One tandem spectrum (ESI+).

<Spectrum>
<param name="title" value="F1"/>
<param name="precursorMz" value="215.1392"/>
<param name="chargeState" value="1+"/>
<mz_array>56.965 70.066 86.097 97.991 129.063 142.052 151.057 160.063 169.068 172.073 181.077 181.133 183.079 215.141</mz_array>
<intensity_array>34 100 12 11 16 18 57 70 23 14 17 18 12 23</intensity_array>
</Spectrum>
Precursor loses C5H7NO3 to 86.097. Tentatively H-Pro-Val-OH, CC(C)C(NC(=O)C1CCCN1)C(=O)O or a related isomer (C10H18N2O3, [M+H]+). Much of the strong signal is not assigned to this ion. Retention 3.3 min.

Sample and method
Source: Slackia isoflavoniconvertens
Mass spectrometer: Q Exactive
Preparation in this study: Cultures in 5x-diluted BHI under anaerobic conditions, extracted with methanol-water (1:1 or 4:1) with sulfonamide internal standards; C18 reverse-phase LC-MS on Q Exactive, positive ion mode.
Sample metadata: setting: anaerobic culture; medium: diluted BHI (5x) with added chemical compounds; method: C18 reverse phase, positive mode, Q Exactive; time: 120 h; extract: methanol-water (4:1)
Dataset: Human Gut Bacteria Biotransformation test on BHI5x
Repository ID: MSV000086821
